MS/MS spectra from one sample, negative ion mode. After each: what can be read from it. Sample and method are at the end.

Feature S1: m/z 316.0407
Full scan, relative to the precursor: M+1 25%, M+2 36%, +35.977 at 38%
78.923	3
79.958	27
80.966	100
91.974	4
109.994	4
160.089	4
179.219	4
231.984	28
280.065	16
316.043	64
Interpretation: Mass differences fit HCl to 280.065. Formula candidates: C13H15ClNO4S- (score 0.37, explains 89%). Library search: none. RT = 85 s CE 27.5.

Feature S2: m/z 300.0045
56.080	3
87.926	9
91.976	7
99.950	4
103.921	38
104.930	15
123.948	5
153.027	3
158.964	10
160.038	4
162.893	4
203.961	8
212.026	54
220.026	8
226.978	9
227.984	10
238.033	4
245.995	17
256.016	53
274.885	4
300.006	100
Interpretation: Reads as inorganic or metal-containing ion. RT = 88 s CE 27.5.

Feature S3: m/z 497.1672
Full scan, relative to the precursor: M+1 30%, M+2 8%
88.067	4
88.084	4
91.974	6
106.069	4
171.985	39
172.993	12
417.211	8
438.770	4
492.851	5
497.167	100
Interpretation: Ion C24H33O7S2-, likely [M-H]- of C24H34O7S2; structure open. RT = 98 s CE 27.5.
Peak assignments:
  172.993 = C6H5O4S-
  417.211 = C24H33O4S-
  497.167 = C24H33O7S2- precursor
Chance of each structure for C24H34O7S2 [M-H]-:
  3-dodecyl-4-(4-sulfophenoxy)benzenesulfonic acid, CCCCCCCCCCCCc1cc(S(=O)(=O)O)ccc1Oc1ccc(S(=O)(=O)O)cc1, p=0.11
  4-dodecyl-2-(4-sulfophenoxy)benzenesulfonic acid, CCCCCCCCCCCCc1ccc(S(=O)(=O)O)c(Oc2ccc(S(=O)(=O)O)cc2)c1, p=0.10
  2-dodecyl-4-(4-sulfophenoxy)benzenesulfonic acid, CCCCCCCCCCCCc1cc(Oc2ccc(S(=O)(=O)O)cc2)ccc1S(=O)(=O)O, p=0.08
  5-dodecyl-2-(4-sulfophenoxy)benzenesulfonic acid, CCCCCCCCCCCCc1ccc(Oc2ccc(S(=O)(=O)O)cc2)c(S(=O)(=O)O)c1, p=0.05
  not listed, p=0.66

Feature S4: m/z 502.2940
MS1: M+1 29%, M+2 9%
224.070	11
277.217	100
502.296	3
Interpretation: Best ion formula, uncertain: C25H45NO7P-. RT = 138 s CE 27.5.
Peak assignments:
  224.070 = C7H15NO5P-
  277.217 = C18H29O2-
  502.296 = C25H45NO7P- precursor

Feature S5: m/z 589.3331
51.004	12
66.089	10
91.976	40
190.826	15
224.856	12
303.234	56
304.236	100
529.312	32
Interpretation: Tentatively the lipid LPC 20:4 (C28H50NO7P, [M+HCOO]-). What was isolated is the M+1 isotope of that ion. RT = 176 s CE 27.5.

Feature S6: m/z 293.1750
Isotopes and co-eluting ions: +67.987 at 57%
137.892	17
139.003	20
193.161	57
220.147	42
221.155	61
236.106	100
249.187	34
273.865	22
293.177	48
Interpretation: [M-H]- of C17H26O4; probably CC(C)(C)C1=CC(O)(CCC(=O)O)C=C(C(C)(C)C)C1=O or a near isomer. Likely class: Prenol lipids. RT = 238 s CE 27.5.
Peak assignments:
  193.161 = C13H21O-
  221.155 = C14H21O2-
  249.187 = C16H25O2-
  293.177 = C17H25O4- precursor
Chance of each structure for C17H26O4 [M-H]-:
  CC(C)(C)C1=CC(O)(CCC(=O)O)C=C(C(C)(C)C)C1=O, p=0.43
  not listed, p=0.57

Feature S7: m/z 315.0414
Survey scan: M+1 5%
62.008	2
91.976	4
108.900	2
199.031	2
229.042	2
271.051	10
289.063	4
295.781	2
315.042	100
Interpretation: Mass differences fit CO2 to 271.051, C3H2O3 to 229.042. No formula scored well. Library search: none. RT = 253 s CE 27.5.

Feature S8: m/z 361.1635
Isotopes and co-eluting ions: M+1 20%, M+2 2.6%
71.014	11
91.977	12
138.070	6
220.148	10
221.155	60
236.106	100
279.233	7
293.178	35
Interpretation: Ion C18H26NaO6-, likely [M-H+HCOONa]- of C17H26O4; structure open. This ion alone may not settle the call. RT = 253 s CE 27.5.
Peak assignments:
  71.014 = C3H3O2-
  221.155 = C14H21O2-
  293.178 = C17H25O4-

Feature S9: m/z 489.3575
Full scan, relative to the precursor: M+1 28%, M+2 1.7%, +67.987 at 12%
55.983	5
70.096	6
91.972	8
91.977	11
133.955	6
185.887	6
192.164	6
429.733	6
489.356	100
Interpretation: Best ion formula, uncertain: C28H50NaO5-. This ion alone may not settle the call. RT = 265 s CE 27.5.

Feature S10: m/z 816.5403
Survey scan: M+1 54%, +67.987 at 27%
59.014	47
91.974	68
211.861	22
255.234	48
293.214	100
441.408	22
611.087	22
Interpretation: Probably PC 34:3;O, C42H78NO9P, as [M+HCOO]-. RT = 417 s CE 27.5.
Peak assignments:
  59.014 = C2H3O2-
  255.234 = C16H31O2-
  293.214 = C18H29O3-

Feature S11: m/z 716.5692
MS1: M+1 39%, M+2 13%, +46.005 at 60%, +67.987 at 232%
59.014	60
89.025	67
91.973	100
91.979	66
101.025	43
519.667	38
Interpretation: Best ion formula, uncertain: C40H78NO9-. Much of the strong signal is not assigned to this ion. RT = 495 s CE 27.5.

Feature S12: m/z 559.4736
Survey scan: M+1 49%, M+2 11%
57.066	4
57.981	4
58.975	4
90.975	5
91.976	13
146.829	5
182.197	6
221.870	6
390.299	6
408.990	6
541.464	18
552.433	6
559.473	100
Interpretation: Best ion formula, uncertain: C36H63O4-. RT = 499 s CE 27.5.

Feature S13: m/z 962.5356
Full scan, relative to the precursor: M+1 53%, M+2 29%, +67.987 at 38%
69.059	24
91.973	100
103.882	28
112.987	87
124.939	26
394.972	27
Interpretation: Best ion formula, uncertain: C49H82NNaO14P-. This ion alone may not settle the call. Much of the strong signal is not assigned to this ion. RT = 502 s CE 27.5.

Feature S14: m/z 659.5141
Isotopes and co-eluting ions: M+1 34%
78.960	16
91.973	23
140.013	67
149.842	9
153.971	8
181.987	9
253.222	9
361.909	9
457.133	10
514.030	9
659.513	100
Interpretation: Tentatively the lipid PE-Cer 34:1;O2 (C36H73N2O6P, [M-H]-). RT = 526 s CE 27.5.
Peak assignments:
  78.960 = O3P-
  140.013 = C2H7NO4P-
  181.987 = C3H5NO6P-
  659.513 = C36H72N2O6P- precursor

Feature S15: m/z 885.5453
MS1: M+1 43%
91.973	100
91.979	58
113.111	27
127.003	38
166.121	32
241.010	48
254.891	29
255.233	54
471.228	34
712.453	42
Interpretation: Best ion formula, uncertain: C47H82O13P-. Much of the strong signal is not assigned to this ion. RT = 551 s CE 27.5.

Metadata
Organism: Mus musculus
Instrument: Thermo Q Exactive Orbitrap
Medium: high-fat diet
Material: blood plasma
Treatment: dimethyl fumarate
Sample metadata: sample source: Plasma
Study: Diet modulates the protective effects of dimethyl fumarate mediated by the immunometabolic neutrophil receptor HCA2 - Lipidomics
